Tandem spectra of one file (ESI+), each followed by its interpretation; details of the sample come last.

{"id": "F1", "pepmass": 254.1617, "m_z": [70.0666, 82.0588, 97.0530, 98.0571, 116.0691, 122.0957, 125.0731, 153.0619, 154.0711, 167.1161, 168.1148, 174.9761, 178.1267, 185.1014, 194.1317, 195.1131, 196.1142, 198.9270, 212.1430, 220.1077, 234.9508, 237.1248, 254.1623], "RelativeIntensity": [0.051, 0.031, 0.034, 0.088, 0.035, 0.062, 0.135, 0.031, 0.071, 0.417, 0.059, 0.043, 0.071, 0.055, 0.050, 1.000, 0.211, 0.060, 0.037, 0.055, 0.062, 0.034, 0.133], "label": ["C4H8N+ (C7H12N4O2 lost)", "", "", "", "", "C8H12N+ (C3H8N4O2 lost)", "", "", "C5H8N5O+ (C6H12O lost)", "", "", "", "", "C7H13N4O2+ (C4H7N lost)", "", "C10H15N2O2+ (CH5N3 lost)", "", "", "", "", "", "", "C11H20N5O2+ (precursor)"]}
Assignment: [M+H]+ of C11H19N5O2; a weak lead is Verpacamide A, NC(N)=NCCCC1NC(=O)C2CCCN2C1=O or something close to it. Likely class: Carboxylic acids and derivatives. Estimated probability 0.64. RT = 0.6 min.
Possible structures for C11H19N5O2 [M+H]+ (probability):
  Verpacamide A, NC(N)=NCCCC1NC(=O)C2CCCN2C1=O 0.64
  not listed 0.36

{"id": "F2", "pepmass": 194.1652, "m_z": [84.9535, 103.0453, 106.0628, 111.0969, 120.0792, 121.0788, 122.0921, 134.0924, 135.0876, 135.9370, 139.0883, 148.1187, 149.1098, 154.0730, 175.1230, 177.1375, 178.1409, 194.1640], "RelativeIntensity": [0.038, 0.038, 0.044, 0.040, 0.043, 0.046, 0.102, 0.046, 0.057, 0.032, 0.032, 0.038, 0.203, 0.043, 0.051, 1.000, 0.106, 0.430], "label": ["", "", "", "", "C8H10N+ (C3H10N2 lost)", "", "", "", "", "", "", "", "", "", "", "C11H17N2+ (NH3 lost)", "", "C11H20N3+ (precursor)"]}
Assignment: Best ion formula, uncertain: C11H20N3+. Estimated probability 0.78. RT = 0.6 min

{"id": "F3", "pepmass": 251.1488, "m_z": [86.0912, 93.0390, 98.0603, 99.0689, 110.0741, 125.0753, 154.0685, 165.0947, 166.1283, 167.1178, 175.0605, 178.1358, 179.1405, 194.1237, 195.1112, 196.1091, 198.9310, 206.1240, 208.9154, 216.9419, 233.1372, 234.9555, 235.9388], "RelativeIntensity": [0.068, 0.066, 0.113, 0.106, 0.125, 0.224, 0.082, 0.064, 0.056, 0.240, 0.045, 0.040, 0.066, 0.089, 1.000, 0.052, 0.052, 0.056, 0.073, 0.122, 0.052, 0.031, 0.082], "label": ["", "", "C5H8NO+ (C7H11N3O lost)", "", "", "", "", "", "", "C9H15N2O+ (C3H4N2O lost)", "", "", "", "", "C10H15N2O2+ (C2H4N2 lost)", "C9H14N3O2+ (C3H5N lost)", "", "", "", "", "C12H17N4O+ (H2O lost)", "", ""]}
Assignment: Ion C12H19N4O2+, likely [M+H]+ of C12H18N4O2; structure open. Likely class: Carboxylic acids and derivatives. This scan alone may not settle the call. Estimated probability 0.70. RT = 0.7 min.
Possible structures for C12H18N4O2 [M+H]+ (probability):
  Cyclo(histidyl-leucyl), CC(C)CC1NC(=O)C(Cc2cnc[nH]2)NC1=O 0.27
  not listed 0.73

{"id": "F4", "pepmass": 357.2135, "m_z": [70.0621, 84.0439, 86.0931, 102.0578, 116.0714, 130.0498, 147.0765, 148.0645, 167.0791, 171.0655, 183.1468, 184.1402, 185.1643, 211.1417, 213.0912, 227.1043, 229.1544, 241.0901, 244.1284, 245.1303, 345.1871], "RelativeIntensity": [0.078, 0.077, 0.105, 0.064, 0.047, 0.174, 0.334, 0.060, 0.079, 0.034, 0.108, 0.035, 0.065, 0.113, 0.035, 0.224, 0.030, 0.031, 1.000, 0.145, 0.034], "label": ["", "C4H6NO+", "", "", "C5H10NO2+", "C5H8NO3+", "C5H11N2O3+", "", "", "", "", "", "C10H21N2O+ (C6H8N2O4 lost)", "", "", "", "", "", "C10H18N3O4+ (C6H11NO lost)", "", ""]}
Assignment: [M+H]+ of C16H28N4O5; a weak lead is Ile-Pro-Gln, CCC(C)C(N)C(=O)N1CCCC1C(=O)NC(CCC(N)=O)C(=O)O or something close to it. Estimated probability 0.52. RT = 1.7 min.
Possible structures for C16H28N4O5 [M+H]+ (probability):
  Ile-Pro-Gln, CCC(C)C(N)C(=O)N1CCCC1C(=O)NC(CCC(N)=O)C(=O)O 0.38
  Leu-Pro-Gln, CC(C)CC(N)C(=O)N1CCCC1C(=O)NC(CCC(N)=O)C(=O)O 0.20
  not listed 0.42

{"id": "F5", "pepmass": 444.2446, "m_z": [70.0490, 84.0700, 85.0477, 90.0509, 133.0598, 140.0697, 147.0773, 169.1346, 173.1264, 184.1019, 185.1640, 186.1003, 186.1699, 192.0666, 212.1062, 213.0867, 215.1417, 216.1376, 227.1071, 229.1847, 230.1157, 233.0726, 244.1308, 264.1288, 307.0902, 313.1696, 361.1540, 402.1191], "RelativeIntensity": [0.098, 0.103, 0.101, 0.101, 0.114, 0.114, 0.158, 0.149, 0.179, 0.087, 0.274, 0.087, 0.125, 0.082, 0.114, 0.505, 0.323, 0.120, 0.103, 0.079, 1.000, 0.082, 0.429, 0.090, 0.084, 0.106, 0.082, 0.082], "label": ["", "", "", "", "C4H9N2O3+", "C7H10NO2+", "C5H11N2O3+", "C9H17N2O+", "", "", "C10H21N2O+", "", "", "C10H10NO3+", "C14H14NO+", "C9H13N2O4+", "C15H19O+", "C14H18NO+", "C15H15O2+", "", "", "C15H9N2O+", "", "C8H18N5O5+ (C11H16O2 lost)", "", "", "", ""]}
Assignment: Ion C19H34N5O7+, likely [M+H]+ of C19H33N5O7; structure open. This scan alone may not settle the call. Estimated probability 0.81. RT = 1.8 min.
Possible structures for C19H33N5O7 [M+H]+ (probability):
  CC(C)C(NC(=O)C1CCCN1C(=O)C(NC(=O)C(N)CCC(N)=O)C(C)O)C(=O)O (in silico) 0.11
  not listed 0.89

{"id": "F6", "pepmass": 546.2405, "m_z": [70.0587, 127.0866, 142.0919, 155.0797, 157.0941, 185.0888, 186.1019, 187.1065, 197.0974, 203.1038, 210.0873, 215.1352, 217.0774, 227.0559, 230.1095, 231.1092, 235.0937, 236.1007, 244.1653, 294.1277, 296.1170, 297.1415, 314.1283, 316.1819, 331.1590, 332.1450, 333.1487, 432.2270], "RelativeIntensity": [0.097, 0.062, 0.052, 0.053, 0.133, 0.166, 0.045, 0.193, 0.077, 0.126, 0.045, 0.109, 0.092, 0.049, 0.094, 0.042, 0.279, 0.048, 0.041, 0.042, 0.097, 0.045, 0.127, 0.126, 0.071, 1.000, 0.127, 0.049], "label": ["", "C6H11N2O+", "", "", "", "", "C11H12N3+", "C8H15N2O3+", "C14H13O+", "C8H15N2O4+", "C9H12N3O3+", "", "", "", "", "C8H15N4O4+", "", "", "C11H22N3O3+", "", "", "", "C8H20N5O8+", "", "", "", "", ""]}
Assignment: Best ion formula, uncertain: C22H36N5O11+. Estimated probability 0.57. RT = 1.8 min

{"id": "F7", "pepmass": 515.2463, "m_z": [70.0645, 80.0220, 129.0992, 141.1026, 148.0568, 152.0623, 155.0816, 169.1008, 173.0928, 186.1254, 188.1056, 197.1224, 202.0630, 205.0797, 214.1225, 215.1334, 235.1369, 244.1254, 254.1252, 270.1133, 273.1234, 284.1360, 302.1360, 303.1421, 311.1663, 314.1676, 338.1067, 415.2233], "RelativeIntensity": [0.091, 0.057, 0.054, 0.073, 0.114, 0.060, 0.179, 0.130, 0.086, 0.331, 0.054, 0.060, 0.054, 0.177, 0.089, 0.054, 0.052, 0.096, 0.063, 0.054, 0.050, 0.130, 1.000, 0.143, 0.057, 0.050, 0.050, 0.058], "label": ["C4H8N+", "", "", "C7H13N2O+", "", "", "C7H11N2O2+", "C13H13+", "C7H13N2O3+", "", "", "C5H17N4O4+", "", "", "C14H16NO+", "", "", "C5H18N5O6+", "", "C16H16NO3+", "C15H17N2O3+", "", "", "", "", "", "", "C18H31N4O7+ (C3H4N2O2 lost)"]}
Assignment: Ion C21H35N6O9+, likely [M+H]+ of C21H34N6O9; structure open. This scan alone may not settle the call. Estimated probability 0.79. RT = 1.8 min.
Possible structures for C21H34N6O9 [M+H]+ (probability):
  CC(C)C(NC(=O)C(N)CC(N)=O)C(=O)N1CCCC1C(=O)NCC(=O)NC(CCC(=O)O)C(=O)O (in silico) 0.15
  not listed 0.85

{"id": "F8", "pepmass": 582.3247, "m_z": [70.0667, 84.0755, 129.1010, 167.0811, 184.1489, 190.0513, 195.1025, 212.1008, 213.1099, 215.1390, 222.1174, 240.1300, 245.1422, 259.0977, 267.1311, 322.0572, 326.1653, 343.2337, 350.1764, 351.1608, 352.1876, 368.1979, 369.1930, 437.1439, 458.0719, 465.2351, 484.2562, 582.3250], "RelativeIntensity": [0.141, 0.088, 1.000, 0.284, 0.167, 0.088, 0.088, 0.120, 0.111, 0.733, 0.091, 0.484, 0.103, 0.103, 0.094, 0.091, 0.088, 0.384, 0.091, 0.337, 0.117, 0.249, 0.120, 0.094, 0.103, 0.123, 0.097, 0.369], "label": ["C4H8N+", "", "", "C8H11N2O2+", "", "C10H8NO3+", "C11H15O3+", "", "", "C10H19N2O3+", "C6H16N5O4+", "C6H18N5O5+", "C13H17N4O+", "", "", "C14H12NO8+", "C10H24N5O7+", "", "C11H24N7O6+", "C11H23N6O7+", "C17H26N3O5+", "", "C19H29O7+", "", "", "C22H33N4O7+ (C4H11N3O lost)", "", "C26H44N7O8+ (precursor)"]}
Assignment: Ion C26H44N7O8+, likely [M+H]+ of C26H43N7O8; structure open. Likely class: Polypeptides. This scan alone may not settle the call. Estimated probability 0.90. RT = 1.8 min

{"id": "F9", "pepmass": 312.1915, "m_z": [70.0638, 110.0314, 116.0720, 117.0602, 129.0992, 131.0474, 139.0914, 142.1146, 148.1033, 149.1212, 156.0893, 166.0627, 167.1322, 169.1341, 192.0689, 197.1247, 213.1210, 214.1244, 215.1322, 216.2291, 231.1271, 244.1751, 245.1222, 262.1229, 267.1831, 278.0436, 285.1996, 296.1095], "RelativeIntensity": [0.098, 0.039, 0.144, 0.065, 0.067, 0.053, 0.054, 0.065, 0.069, 0.040, 0.060, 0.046, 0.058, 0.062, 0.047, 0.054, 1.000, 0.253, 0.121, 0.039, 0.047, 0.053, 0.040, 0.063, 0.069, 0.054, 0.042, 0.040], "label": ["C4H8N+", "", "C5H10NO2+ (C10H16N2O2 lost)", "", "", "", "", "", "", "", "", "", "", "C9H17N2O+ (C6H9NO3 lost)", "", "", "C10H17N2O3+ (C5H9NO lost)", "", "", "", "", "", "", "", "", "", "", ""]}
Assignment: [M+H]+ of C15H25N3O4; probably Val-pro-pro, CC(C)C(N)C(=O)N1CCCC1C(=O)N1CCCC1C(=O)O or a near isomer. Estimated probability 0.82. RT = 1.9 min.
Possible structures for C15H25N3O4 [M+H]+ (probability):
  Val-pro-pro, CC(C)C(N)C(=O)N1CCCC1C(=O)N1CCCC1C(=O)O 0.82
  not listed 0.18

{"id": "F10", "pepmass": 528.2659, "m_z": [86.0912, 124.0723, 129.0992, 152.1078, 164.1050, 178.1354, 183.1189, 187.0799, 203.1062, 207.1497, 208.1505, 212.1196, 213.1231, 235.1479, 236.1582, 300.1265, 317.1378, 318.1273, 319.0899, 341.2549, 351.1339, 352.0662, 364.1851, 382.1896, 463.2157, 492.2511, 510.2563, 511.2577], "RelativeIntensity": [0.063, 0.065, 0.071, 0.071, 0.168, 0.073, 0.086, 0.069, 0.086, 1.000, 0.126, 0.078, 0.065, 0.490, 0.065, 0.065, 0.122, 0.067, 0.067, 0.067, 0.076, 0.069, 0.214, 0.067, 0.067, 0.078, 0.212, 0.065], "label": ["", "", "", "C9H14NO+", "", "", "C14H15+", "", "C13H15O2+", "C12H19N2O+", "", "", "C10H17N2O3+", "C18H19+", "C9H22N3O4+", "C10H22NO9+", "", "", "C10H15N4O8+", "", "", "", "", "", "C22H31N4O7+ (CH7NO2 lost)", "", "C23H36N5O8+ (H2O lost)", ""]}
Assignment: Best ion formula, uncertain: C23H38N5O9+. This ion alone may not settle the call. Estimated probability 0.90. RT = 1.9 min

{"id": "F11", "pepmass": 261.1246, "m_z": [70.0560, 95.0542, 107.0485, 108.0493, 110.0695, 116.0007, 119.0459, 122.0572, 122.1100, 127.0866, 136.0738, 147.0442, 149.1073, 152.1253, 153.0718, 153.8756, 154.0767, 155.0805, 156.0735, 163.1190, 176.1250, 179.8069, 189.1408, 190.1490, 203.1518, 204.1788, 205.1737, 261.1271], "RelativeIntensity": [0.098, 0.095, 1.000, 0.101, 0.092, 0.139, 0.418, 0.187, 0.098, 0.190, 0.883, 0.168, 0.297, 0.104, 0.092, 0.085, 0.244, 0.415, 0.117, 0.111, 0.139, 0.127, 0.329, 0.405, 0.104, 0.095, 0.092, 0.136], "label": ["", "", "C7H7O+ (C7H10N2O2 lost)", "", "", "", "C3H7N2O3+ (C11H10 lost)", "", "", "C6H11N2O+ (C8H6O2 lost)", "C8H10NO+ (C6H7NO2 lost)", "C9H7O2+ (C5H10N2O lost)", "C9H13N2+ (C5H4O3 lost)", "", "", "", "", "C7H11N2O2+ (C7H6O lost)", "", "", "", "", "C12H17N2+ (C2O3 lost)", "", "", "", "", ""]}
Assignment: [M+H]+ of C14H16N2O3; a weak lead is cyclo(tyrosyl-prolyl), O=C1NC(Cc2ccc(O)cc2)C(=O)N2CCCC12 or something close to it. Estimated probability 0.58. RT = 1.9 min.
Possible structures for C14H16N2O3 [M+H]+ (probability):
  cyclo(tyrosyl-prolyl), O=C1NC(Cc2ccc(O)cc2)C(=O)N2CCCC12 0.58
  not listed 0.42

{"id": "F12", "pepmass": 414.2343, "m_z": [70.0632, 72.0818, 83.0610, 86.0995, 115.0827, 116.0708, 127.0796, 130.0454, 143.1164, 144.1249, 147.0738, 148.0731, 155.0799, 168.0732, 169.1375, 172.1468, 193.0511, 207.0774, 213.1246, 214.1255, 227.1055, 235.0997, 238.1475, 241.1670, 244.1302, 245.1304, 253.1308, 361.1909], "RelativeIntensity": [0.110, 0.103, 0.057, 0.048, 0.123, 0.170, 0.057, 0.148, 0.148, 0.048, 0.314, 0.043, 0.069, 0.046, 0.072, 0.059, 0.059, 0.044, 1.000, 0.156, 0.134, 0.094, 0.053, 0.057, 0.805, 0.068, 0.047, 0.051], "label": ["", "C4H10N+", "C4H7N2+", "", "", "C5H10NO2+", "", "", "", "C5H14N5+", "", "", "", "", "", "", "", "C10H11N2O3+", "C10H17N2O3+", "", "C15H15O2+ (C3H17N5O4 lost)", "", "", "C11H21N4O2+ (C7H11NO4 lost)", "C10H18N3O4+ (C8H14N2O2 lost)", "", "", "C18H25N4O4+ (2 H2O + NH3 lost)"]}
Assignment: Best ion formula, uncertain: C18H32N5O6+. This scan alone may not settle the call. Estimated probability 0.55. RT = 2.0 min

{"id": "F13", "pepmass": 411.2598, "m_z": [70.0659, 72.0803, 116.0682, 147.0690, 169.0580, 171.1496, 197.1351, 213.1244, 214.1255, 244.1284, 283.1693, 285.1282], "RelativeIntensity": [0.096, 0.057, 0.066, 0.034, 0.035, 0.085, 0.042, 1.000, 0.302, 0.128, 0.035, 0.032], "label": ["C4H8N+", "C4H10N+", "", "", "", "C9H19N2O+", "", "C10H17N2O3+ (C10H18N2O2 lost)", "", "C10H18N3O4+ (C10H17NO lost)", "", ""]}
Assignment: [M+H]+ of C20H34N4O5; a weak lead is CC(C)C(N)C(=O)NC(C(=O)N1CCCC1C(=O)N1CCCC1C(=O)O)C(C)C or something close to it. Likely class: Polypeptides. This scan alone may not settle the call. Estimated probability 0.59. RT = 2.0 min.
Possible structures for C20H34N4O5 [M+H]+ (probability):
  CC(C)C(N)C(=O)NC(C(=O)N1CCCC1C(=O)N1CCCC1C(=O)O)C(C)C 0.59
  not listed 0.41

{"id": "F14", "pepmass": 615.2821, "m_z": [104.0509, 129.1010, 152.0704, 160.0645, 181.0958, 193.0953, 199.1065, 210.0899, 212.0972, 215.1379, 222.1216, 229.1536, 230.1108, 240.1046, 241.0818, 247.1118, 248.1229, 249.1091, 258.1061, 351.1607, 352.1105, 358.1379, 369.1745, 370.1737, 404.1417, 466.2272, 486.1849, 615.2826], "RelativeIntensity": [0.057, 0.168, 0.054, 0.058, 0.130, 0.055, 0.084, 0.055, 0.054, 0.104, 0.147, 0.064, 0.063, 0.092, 0.080, 1.000, 0.124, 0.081, 0.067, 0.067, 0.058, 0.084, 0.205, 0.067, 0.061, 0.086, 0.063, 0.138], "label": ["C7H6N+", "", "C8H10NO2+", "", "", "", "C9H15N2O3+", "", "", "C10H19N2O3+", "", "C11H21N2O3+", "", "", "", "", "", "", "", "", "", "", "", "", "", "", "", "C26H43N6O9S+ (precursor)"]}
Assignment: Ion C26H43N6O9S+, likely [M+H]+ of C26H42N6O9S; structure open. Likely class: Polypeptides. This scan alone may not settle the call. Estimated probability 0.89. RT = 2.0 min.
Possible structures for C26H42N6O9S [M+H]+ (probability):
  CSCCC(NC(=O)C1CCCN1C(=O)C(CCC(=O)O)NC(=O)C(CCCCN)NC(=O)C1CCC(=O)N1)C(=O)O (in silico) 0.19
  not listed 0.81

{"id": "F15", "pepmass": 455.2124, "m_z": [86.0974, 107.0699, 110.0851, 127.0365, 129.0705, 152.1176, 154.1606, 167.0789, 183.1184, 185.0500, 195.0801, 197.1307, 203.0977, 209.0974, 211.1406, 212.1035, 215.1404, 216.1391, 241.0681, 242.1381, 243.1211, 245.1188, 255.1021, 260.1561, 269.1670, 313.1184, 362.2458, 453.2349], "RelativeIntensity": [0.088, 0.085, 0.088, 0.073, 0.071, 0.090, 0.078, 0.114, 0.073, 0.071, 0.121, 0.073, 0.076, 0.085, 0.128, 0.090, 1.000, 0.171, 0.083, 0.073, 0.107, 0.190, 0.130, 0.078, 0.073, 0.081, 0.073, 0.097], "label": ["C5H12N+", "C4H11O3+", "", "", "C10H9+", "C8H14N3+", "C10H20N+", "", "C14H15+", "", "C14H11O+", "", "", "C15H13O+", "C6H19N4O4+", "C9H14N3O3+", "", "C14H18NO+", "", "C12H20NO4+", "", "C15H17O3+", "", "", "C17H21N2O+ (C3H10N2O7 lost)", "C17H17N2O4+ (C3H14N2O4 lost)", "", ""]}
Assignment: Ion C20H31N4O8+, likely [M+H]+ of C20H30N4O8; structure open. This scan alone may not settle the call. Estimated probability 0.85. RT = 2.1 min.
Possible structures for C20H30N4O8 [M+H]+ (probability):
  CC(C)C(NC(=O)C1CCCN1C(=O)C(CCC(=O)O)NC(=O)C1CCC(=O)N1)C(=O)O (in silico) 0.13
  not listed 0.87

{"id": "F16", "pepmass": 603.3121, "m_z": [98.0606, 136.0758, 147.0733, 169.1319, 191.8398, 197.1281, 217.0834, 227.0907, 228.1088, 233.1327, 244.1304, 245.1313, 246.1326, 261.1239, 326.1748, 328.1837, 346.1216, 390.1191, 396.2237, 401.1491, 407.1967, 409.1936, 457.2508, 461.2414, 468.2101, 489.2375, 504.2482, 603.3153], "RelativeIntensity": [0.033, 0.152, 0.112, 0.055, 0.035, 0.238, 0.034, 0.046, 0.039, 0.104, 1.000, 0.175, 0.042, 0.106, 0.044, 0.040, 0.085, 0.035, 0.034, 0.033, 0.143, 0.043, 0.047, 0.038, 0.047, 0.034, 0.055, 0.144], "label": ["", "C8H10NO+", "", "", "", "C10H17N2O2+", "", "", "", "C18H17+", "", "", "", "C14H17N2O3+", "", "", "C13H20N3O8+", "", "", "", "", "", "", "", "", "", "C24H34N5O7+ (C5H9NO lost)", "C29H43N6O8+ (precursor)"]}
Assignment: Best ion formula, uncertain: C29H43N6O8+. This scan alone may not settle the call. Estimated probability 0.70. RT = 2.1 min.
Possible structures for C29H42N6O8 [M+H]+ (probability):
  CC(C)C(N)C(=O)N1CCCC1C(=O)NC(Cc1ccc(O)cc1)C(=O)N1CCCC1C(=O)NC(CCC(N)=O)C(=O)O 0.24
  CC(C)C(NC(=O)C1CCCN1)C(=O)NC(Cc1ccc(O)cc1)C(=O)NC(CCC(N)=O)C(=O)N1CCCC1C(=O)O (in silico) 0.03
  not listed 0.73

{"id": "F17", "pepmass": 160.0756, "m_z": [89.0377, 91.0521, 95.0605, 103.0520, 105.0639, 115.0532, 116.0489, 117.0563, 118.0659, 119.0341, 130.0644, 131.0716, 142.0693, 160.0758], "RelativeIntensity": [0.057, 0.065, 0.052, 0.060, 0.052, 0.088, 0.057, 0.162, 0.053, 0.055, 0.053, 0.089, 0.040, 1.000], "label": ["C7H5+ (C3H5NO lost)", "", "", "", "", "C9H7+ (CH3NO lost)", "C8H6N+ (C2H4O lost)", "", "C8H8N+ (C2H2O lost)", "", "C9H8N+ (CH2O lost)", "", "", "C10H10NO+ (precursor)"]}
Assignment: Ion C10H10NO+, likely [M+H]+ of C10H9NO; structure open. Estimated probability 0.90. RT = 2.1 min.
Possible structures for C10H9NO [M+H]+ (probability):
  1-methyl-2-quinolinone, Cn1c(=O)ccc2ccccc21 0.13
  1-Methyl-1H-indole-3-carbaldehyde, Cn1cc(C=O)c2ccccc21 0.05
  not listed 0.82

{"id": "F18", "pepmass": 575.2812, "m_z": [70.0661, 102.0515, 120.0781, 151.0346, 198.1283, 215.1382, 217.1358, 218.1327, 226.1232, 230.1130, 231.1165, 232.1170, 234.1124, 243.1354, 244.1308, 245.1323, 246.1316, 259.0798, 284.1354, 314.1413, 322.1281, 330.1610, 331.1589, 333.1615, 344.1465, 428.2110, 429.2237, 447.2509], "RelativeIntensity": [0.155, 0.128, 0.269, 0.101, 0.152, 0.192, 0.981, 0.187, 0.291, 0.608, 0.240, 0.099, 0.261, 0.171, 0.195, 0.304, 0.131, 0.120, 0.107, 0.101, 0.107, 0.104, 0.403, 0.112, 0.109, 1.000, 0.117, 0.131], "label": ["C4H8N+", "", "", "", "C14H16N+", "C10H19N2O3+", "C13H17N2O+", "", "C15H16NO+", "C9H16N3O4+", "", "", "C13H16NO3+", "", "", "C19H17+", "C11H20NO5+", "", "", "", "", "C9H24N5O8+", "", "", "", "", "", ""]}
Assignment: [M+H]+ of C27H38N6O8; a weak lead is NC(=O)CCC(NC(=O)C1CCCN1C(=O)C1CCCN1C(=O)C(N)Cc1ccccc1)C(=O)NC(CO)C(=O)O or something close to it. Likely class: Polypeptides. This scan alone may not settle the call. Estimated probability 0.70. RT = 2.1 min.
Possible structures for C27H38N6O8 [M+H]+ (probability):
  NC(=O)CCC(NC(=O)C1CCCN1C(=O)C1CCCN1C(=O)C(N)Cc1ccccc1)C(=O)NC(CO)C(=O)O 0.70
  not listed 0.30

{"id": "F19", "pepmass": 326.2073, "m_z": [70.0641, 86.0984, 98.0583, 116.0697, 141.0984, 158.0892, 169.0994, 181.0947, 183.1485, 184.1491, 190.0340, 191.0810, 197.0926, 199.1147, 208.1023, 209.1032, 211.1074, 212.1528, 213.1311, 215.1382, 220.1082, 225.1297, 226.1190, 229.1569, 237.0960, 276.1792, 321.2071, 322.1744], "RelativeIntensity": [0.195, 0.106, 0.128, 0.223, 0.081, 0.109, 0.081, 0.184, 1.000, 0.120, 0.145, 0.153, 0.097, 0.081, 0.351, 0.145, 0.131, 0.095, 0.170, 0.217, 0.086, 0.081, 0.176, 0.385, 0.095, 0.287, 0.084, 0.187], "label": ["C4H8N+", "", "C5H8NO+", "C5H10NO2+", "", "", "C13H13+ (C3H15N3O4 lost)", "", "C10H19N2O+ (C6H9NO3 lost)", "", "", "", "C9H13N2O3+ (C7H15NO lost)", "", "", "", "C10H15N2O3+ (C6H13NO lost)", "", "", "C10H19N2O3+ (C6H9NO lost)", "", "", "C10H16N3O3+ (C6H12O lost)", "", "", "", "", ""]}
Assignment: Ion C16H28N3O4+, likely [M+H]+ of C16H27N3O4; structure open. This scan alone may not settle the call. Estimated probability 0.71. RT = 2.2 min.
Possible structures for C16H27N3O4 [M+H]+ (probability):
  Ile-Pro-Pro, CCC(C)C(N)C(=O)N1CCCC1C(=O)N1CCCC1C(=O)O 0.22
  Leu-Pro-Pro, CC(C)CC(N)C(=O)N1CCCC1C(=O)N1CCCC1C(=O)O 0.18
  Pro-Ile-Pro, CCC(C)C(NC(=O)C1CCCN1)C(=O)N1CCCC1C(=O)O 0.05
  Pro-Leu-Pro, CC(C)CC(NC(=O)C1CCCN1)C(=O)N1CCCC1C(=O)O 0.04
  not listed 0.51

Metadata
Source: Pseudomonas aeruginosa
Mass spectrometer: microTOF LC
Strain: PA14
Genotype: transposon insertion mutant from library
Extract: ethyl acetate/methanol
Dataset: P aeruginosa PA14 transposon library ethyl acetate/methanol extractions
Keywords: proteomics
